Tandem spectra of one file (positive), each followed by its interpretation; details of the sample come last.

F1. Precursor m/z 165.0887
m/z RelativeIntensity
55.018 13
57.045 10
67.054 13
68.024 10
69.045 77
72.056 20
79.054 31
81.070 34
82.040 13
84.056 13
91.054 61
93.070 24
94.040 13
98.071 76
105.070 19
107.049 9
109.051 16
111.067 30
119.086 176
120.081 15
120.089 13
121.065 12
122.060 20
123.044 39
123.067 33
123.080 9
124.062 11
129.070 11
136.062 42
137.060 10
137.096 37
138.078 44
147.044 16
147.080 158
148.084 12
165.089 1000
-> Ion formula C6H9N6+; adduct and structure open. A better scan would help confirm this. Eluted at 182 s.

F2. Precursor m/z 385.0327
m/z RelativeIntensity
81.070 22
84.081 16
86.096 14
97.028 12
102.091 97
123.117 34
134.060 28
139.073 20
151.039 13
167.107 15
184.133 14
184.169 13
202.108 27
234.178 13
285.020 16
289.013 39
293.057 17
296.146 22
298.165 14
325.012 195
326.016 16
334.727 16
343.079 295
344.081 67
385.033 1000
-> Tentative composition C14H16Cl2N2NaO5+. This ion alone may not settle the call. Eluted at 186 s.
Peak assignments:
  81.070: C6H9+
  84.081: C5H10N+
  86.096: C5H12N+
  97.028: C5H5O2+
  102.091: C5H12NO+
  123.117: C9H15+
  134.060: C8H8NO+
  139.073: C6H12NaO2+
  151.039: C8H7O3+
  167.107: C10H15O2+
  202.108: C9H16NO4+
  285.020: C12H11Cl2N2O2+
  289.013: C11H11Cl2N2O3+ (loss of C3H5NaO2)
  325.012: C12H12Cl2N2NaO3+ (loss of C2H4O2)
  385.033: C14H16Cl2N2NaO5+ (precursor)

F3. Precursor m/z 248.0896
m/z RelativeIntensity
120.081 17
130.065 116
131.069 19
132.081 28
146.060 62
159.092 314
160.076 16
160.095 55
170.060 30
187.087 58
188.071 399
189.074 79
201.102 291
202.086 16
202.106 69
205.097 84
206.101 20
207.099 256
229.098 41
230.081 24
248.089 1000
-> Tentative composition C11H15NNaO4+. A better scan would help confirm this. Eluted at 187 s.

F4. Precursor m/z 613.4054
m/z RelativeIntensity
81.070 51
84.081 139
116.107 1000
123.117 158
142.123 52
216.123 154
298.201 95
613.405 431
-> Ion C32H57N2O9+, likely [M+H]+ of C32H56N2O9; structure open. Eluted at 187 s.
Peak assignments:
  81.070: C6H9+
  84.081: C5H10N+
  116.107: C6H14NO+
  123.117: C9H15+
  142.123: C8H16NO+
  216.123: C10H18NO4+
  298.201: C16H28NO4+
  613.405: C32H57N2O9+ (precursor)

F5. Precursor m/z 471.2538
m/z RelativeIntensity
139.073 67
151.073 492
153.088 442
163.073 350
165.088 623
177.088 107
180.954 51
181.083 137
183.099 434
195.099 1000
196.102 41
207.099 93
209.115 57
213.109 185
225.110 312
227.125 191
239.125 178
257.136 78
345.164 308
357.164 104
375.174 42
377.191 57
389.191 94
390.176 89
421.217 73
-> Unassigned. Eluted at 184 s.

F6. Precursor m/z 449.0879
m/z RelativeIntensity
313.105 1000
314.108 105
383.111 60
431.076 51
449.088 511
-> Tentatively Cyclosulfoxicurvularin, CC1CCCC2C(C(=O)c3c(O)cc(O)cc3CC(=O)O1)C(O)(C(=O)O)C[S+]2[O-] (C19H22O9S, [M+Na]+). Eluted at 183 s.
Peak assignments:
  313.105: C16H18NaO5+
  383.111: C19H20NaO7+ (loss of H2O2S)
  431.076: C19H20NaO8S+ (loss of H2O)
  449.088: C19H22NaO9S+ (precursor)
Candidates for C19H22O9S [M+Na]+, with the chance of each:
  Cyclosulfoxicurvularin, CC1CCCC2C(C(=O)c3c(O)cc(O)cc3CC(=O)O1)C(O)(C(=O)O)C[S+]2[O-], p=68%
  CC1CCCC(S(=O)CC(=O)C(=O)O)CC(=O)c2c(O)cc(O)cc2CC(=O)O1 (in silico), p=3%
  other, p=29%

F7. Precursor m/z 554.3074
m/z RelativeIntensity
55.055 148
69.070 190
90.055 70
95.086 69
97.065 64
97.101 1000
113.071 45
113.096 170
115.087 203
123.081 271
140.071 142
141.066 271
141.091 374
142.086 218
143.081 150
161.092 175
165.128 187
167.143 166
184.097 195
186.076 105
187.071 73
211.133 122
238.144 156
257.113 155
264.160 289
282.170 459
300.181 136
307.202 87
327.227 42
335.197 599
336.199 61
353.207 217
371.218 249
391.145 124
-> Formula candidates: C27H44N3O9+ 0.22. By mass alone: 167.143 C11H19O+, 165.128 C11H17O+, 161.092 C6H13N2O3+, 143.081 C6H11N2O2+, 142.086 C7H12NO2+, 141.091 C8H13O2+, 141.066 C6H9N2O2+, 140.071 C7H10NO2+, 123.081 C8H11O+, 115.087 C5H11N2O+, 113.096 C7H13O+, 97.101 C7H13+, 97.065 C6H9O+, 95.086 C7H11+, 90.055 C3H8NO2+, 69.070 C5H9+, 55.055 C4H7+. Eluted at 193 s.

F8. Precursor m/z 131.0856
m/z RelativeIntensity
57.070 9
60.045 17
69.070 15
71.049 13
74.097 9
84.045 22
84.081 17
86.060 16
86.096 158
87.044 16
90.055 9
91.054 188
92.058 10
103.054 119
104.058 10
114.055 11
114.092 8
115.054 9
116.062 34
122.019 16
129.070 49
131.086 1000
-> Losses from the precursor: C2H4 to 103.054. By mass alone: 129.070 C10H9+, 103.054 C8H7+, 91.054 C7H7+. Often a marker: 91.054 (benzyl or tropylium); isomers are possible. Eluted at 189 s.

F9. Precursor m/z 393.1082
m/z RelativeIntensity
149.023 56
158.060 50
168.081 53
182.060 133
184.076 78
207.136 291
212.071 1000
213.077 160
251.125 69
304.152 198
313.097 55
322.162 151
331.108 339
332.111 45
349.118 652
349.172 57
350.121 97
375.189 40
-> Tentative composition C21H17N2O6+. Eluted at 188 s.
Peak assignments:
  149.023: C8H5O3+
  158.060: C10H8NO+
  168.081: C12H10N+
  182.060: C12H8NO+
  184.076: C12H10NO+
  212.071: C13H10NO2+
  313.097: C20H13N2O2+ (loss of CH4O4)
  331.108: C20H15N2O3+ (loss of CH2O3)
  349.118: C20H17N2O4+ (loss of CO2)

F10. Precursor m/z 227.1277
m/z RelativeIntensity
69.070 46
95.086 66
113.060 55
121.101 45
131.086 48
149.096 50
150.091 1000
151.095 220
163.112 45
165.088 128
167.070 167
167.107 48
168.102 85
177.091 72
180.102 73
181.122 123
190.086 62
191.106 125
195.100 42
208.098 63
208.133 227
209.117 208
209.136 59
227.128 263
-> Ion C12H19O4+, likely [M+H]+ of C12H18O4; structure open. Much of the strong signal is not assigned to this ion. Eluted at 185 s.

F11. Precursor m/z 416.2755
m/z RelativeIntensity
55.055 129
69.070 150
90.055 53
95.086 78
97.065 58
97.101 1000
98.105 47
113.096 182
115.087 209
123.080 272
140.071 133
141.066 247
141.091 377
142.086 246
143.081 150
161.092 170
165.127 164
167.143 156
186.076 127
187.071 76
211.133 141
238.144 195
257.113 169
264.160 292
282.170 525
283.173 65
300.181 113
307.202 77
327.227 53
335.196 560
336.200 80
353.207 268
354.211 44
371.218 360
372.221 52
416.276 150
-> Formula candidates: C20H38N3O6+ 0.53. The first would be C20H37N3O6 as [M+H]+. Under C20H38N3O6+: fragment formulas: 371.218 C18H31N2O6+, 353.207 C18H29N2O5+, 335.196 C18H27N2O4+, 327.227 C17H31N2O4+, 307.202 C17H27N2O3+, 300.181 C15H26NO5+, 282.170 C15H24NO4+, 257.113 C11H17N2O5+, 238.144 C13H20NO3+, 211.133 C12H19O3+, 187.071 C7H11N2O4+, 186.076 C8H12NO4+, 167.143 C11H19O+, 165.127 C11H17O+, 161.092 C6H13N2O3+, 143.081 C6H11N2O2+, 142.086 C7H12NO2+, 141.091 C8H13O2+, 141.066 C6H9N2O2+, 140.071 C7H10NO2+, 123.080 C8H11O+, 115.087 C5H11N2O+, 113.096 C7H13O+, 97.101 C7H13+, 97.065 C6H9O+, 95.086 C7H11+, 90.055 C3H8NO2+, 69.070 C5H9+, 55.055 C4H7+. Losses from the precursor: C2H7N to 371.218. Eluted at 190 s.

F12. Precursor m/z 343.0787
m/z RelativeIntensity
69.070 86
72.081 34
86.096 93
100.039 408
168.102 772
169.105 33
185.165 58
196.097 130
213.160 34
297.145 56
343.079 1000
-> By mass alone: 100.039 C4H6NO2+, 86.096 C5H12N+, 69.070 C5H9+. Eluted at 186 s.

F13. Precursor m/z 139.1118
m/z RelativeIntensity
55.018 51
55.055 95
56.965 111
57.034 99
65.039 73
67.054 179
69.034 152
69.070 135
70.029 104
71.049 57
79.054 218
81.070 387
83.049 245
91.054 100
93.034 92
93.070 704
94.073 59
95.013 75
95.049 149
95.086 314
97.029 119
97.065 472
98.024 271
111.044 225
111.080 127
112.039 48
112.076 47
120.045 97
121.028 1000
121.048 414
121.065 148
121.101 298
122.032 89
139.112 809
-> Ion C9H15O+, likely [M+H]+ of C9H14O; structure open. Eluted at 189 s.
Peak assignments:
  55.018: C3H3O+ (loss of C6H12)
  55.055: C4H7+ (loss of C5H8O)
  57.034: C3H5O+ (loss of C6H10)
  65.039: C5H5+ (loss of C4H10O)
  67.054: C5H7+ (loss of C4H8O)
  69.034: C4H5O+ (loss of C5H10)
  69.070: C5H9+ (loss of C4H6O)
  71.049: C4H7O+ (loss of C5H8)
  79.054: C6H7+ (loss of C3H8O)
  81.070: C6H9+ (loss of C3H6O)
  83.049: C5H7O+ (loss of C4H8)
  91.054: C7H7+ (loss of C2H8O)
  93.070: C7H9+ (loss of C2H6O)
  95.049: C6H7O+ (loss of C3H8)
  95.086: C7H11+ (loss of C2H4O)
  97.065: C6H9O+ (loss of C3H6)
  111.080: C7H11O+ (loss of C2H4)
  121.101: C9H13+ (loss of H2O)
  139.112: C9H15O+ (precursor)

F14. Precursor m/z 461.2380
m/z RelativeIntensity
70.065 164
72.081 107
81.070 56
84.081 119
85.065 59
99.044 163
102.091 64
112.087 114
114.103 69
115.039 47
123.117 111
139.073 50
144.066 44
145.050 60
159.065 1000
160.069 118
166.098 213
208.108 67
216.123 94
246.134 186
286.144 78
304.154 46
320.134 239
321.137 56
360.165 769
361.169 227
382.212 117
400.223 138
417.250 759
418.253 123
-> Tentative composition C23H33N4O6+. A better scan would help confirm this. Eluted at 186 s.
Peak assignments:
  70.065: C4H8N+
  72.081: C4H10N+
  81.070: C6H9+
  84.081: C5H10N+
  85.065: C5H9O+
  99.044: C5H7O2+
  102.091: C5H12NO+
  112.087: C5H10N3+
  114.103: C5H12N3+
  115.039: C5H7O3+
  123.117: C9H15+
  144.066: C6H10NO3+
  145.050: C6H9O4+
  159.065: C7H11O4+
  166.098: C8H12N3O+
  208.108: C10H14N3O2+
  216.123: C10H18NO4+
  246.134: C11H20NO5+
  286.144: C17H20NO3+
  304.154: C17H22NO4+
  382.212: C22H28N3O3+ (loss of CH5NO3)
  400.223: C22H30N3O4+ (loss of CH3NO2)
  417.250: C22H33N4O4+ (loss of CO2)

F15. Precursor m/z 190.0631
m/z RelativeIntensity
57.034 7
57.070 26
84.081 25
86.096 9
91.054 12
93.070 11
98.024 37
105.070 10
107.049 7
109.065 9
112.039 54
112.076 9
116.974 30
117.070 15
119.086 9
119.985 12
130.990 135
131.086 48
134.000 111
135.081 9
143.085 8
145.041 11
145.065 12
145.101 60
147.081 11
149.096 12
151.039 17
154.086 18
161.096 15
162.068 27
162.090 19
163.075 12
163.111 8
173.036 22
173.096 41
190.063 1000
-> Tentative composition C8H13ClNO2+. Eluted at 186 s.
Peak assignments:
  57.034: C3H5O+
  57.070: C4H9+
  84.081: C5H10N+
  86.096: C5H12N+
  91.054: C7H7+ (loss of CH6ClNO2)
  93.070: C7H9+ (loss of CH4ClNO2)
  98.024: C4H4NO2+ (loss of C4H9Cl)
  105.070: C8H9+ (loss of H4ClNO2)
  107.049: C7H7O+ (loss of CH6ClNO)
  109.065: C7H9O+ (loss of CH4ClNO)
  112.039: C5H6NO2+ (loss of C3H7Cl)
  112.076: C6H10NO+ (loss of C2H3ClO)
  116.974: C4H2ClO2+ (loss of C4H11N)
  119.985: C3H3ClNO2+ (loss of C5H10)
  130.990: C5H4ClO2+ (loss of C3H9N)
  134.000: C4H5ClNO2+ (loss of C4H8)
  145.041: C7H10ClO+ (loss of CH3NO)
  154.086: C8H12NO2+ (loss of HCl)
  162.068: C7H13ClNO+ (loss of CO)
  173.036: C8H10ClO2+ (loss of NH3)
  190.063: C8H13ClNO2+ (precursor)

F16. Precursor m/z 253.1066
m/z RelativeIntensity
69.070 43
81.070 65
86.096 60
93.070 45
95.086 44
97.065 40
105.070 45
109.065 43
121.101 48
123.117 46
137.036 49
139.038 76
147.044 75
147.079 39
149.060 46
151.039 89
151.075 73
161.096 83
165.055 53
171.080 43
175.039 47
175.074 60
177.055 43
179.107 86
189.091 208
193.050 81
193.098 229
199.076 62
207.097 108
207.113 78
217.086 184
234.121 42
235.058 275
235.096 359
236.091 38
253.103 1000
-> Losses from the precursor: H2O to 235.096, 2 H2O to 217.086, CH2O2 + H2O to 189.091, C2H2O3 to 179.107. By mass alone: 123.117 C9H15+, 121.101 C9H13+, 109.065 C7H9O+, 105.070 C8H9+, 97.065 C6H9O+, 95.086 C7H11+, 93.070 C7H9+, 86.096 C5H12N+, 81.070 C6H9+, 69.070 C5H9+. Often a marker: 86.096 (leucine or isoleucine immonium); isomers are possible. Eluted at 186 s.

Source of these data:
Instrument: Q Exactive
Preparation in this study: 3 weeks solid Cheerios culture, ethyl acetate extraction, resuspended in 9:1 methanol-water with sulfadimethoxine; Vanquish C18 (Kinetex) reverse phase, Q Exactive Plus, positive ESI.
Run type: pooled QC
Method: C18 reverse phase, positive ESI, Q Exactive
Dataset: Chemical and Genetic Fungal Diversity
Tags: LCMS, ALTERNARIA
